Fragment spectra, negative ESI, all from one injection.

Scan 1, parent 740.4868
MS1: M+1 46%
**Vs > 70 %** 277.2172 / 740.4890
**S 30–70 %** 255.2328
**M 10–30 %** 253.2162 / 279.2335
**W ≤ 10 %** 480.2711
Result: [M-H]- of C40H72NO9P; a weak lead is CCC=CCC=CCC=CCCCCCCCCCC(=O)OCC(COP(=O)(O)OCCNC(=O)CCCCCCCCCCC)OC(=O)CC or something close to it. Likely class: Glycerophospholipids. Confidence 0.53. Observed at 722 s. Collision energy 21.5.
Annotated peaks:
- 253.2162 C16H29O2-
- 255.2328 C16H31O2-
- 277.2172 C18H29O2-
- 279.2335 C18H31O2-
- 740.4890 precursor

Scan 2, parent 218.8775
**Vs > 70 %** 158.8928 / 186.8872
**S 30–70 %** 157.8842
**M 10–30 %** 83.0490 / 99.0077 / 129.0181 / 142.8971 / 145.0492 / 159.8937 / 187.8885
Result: Reads as inorganic or metal-containing ion. Confidence 0.80. Observed at 722 s. Collision energy 21.5.

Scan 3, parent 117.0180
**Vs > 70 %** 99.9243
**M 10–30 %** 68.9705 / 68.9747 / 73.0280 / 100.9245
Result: Reads as inorganic or metal-containing ion. Confidence 0.80. The spectrum may be mixed. Observed at 722 s. Collision energy 21.5.

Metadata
Organism or sample type: Solanum lycopersicum
Mass spectrometer: Thermo Q Exactive Plus Orbitrap
Extract: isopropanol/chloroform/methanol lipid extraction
Treatment: control (no waterlogging)
Strain: Moneymaker
Method: C30 reversed phase, negative mode
Material: roots
Run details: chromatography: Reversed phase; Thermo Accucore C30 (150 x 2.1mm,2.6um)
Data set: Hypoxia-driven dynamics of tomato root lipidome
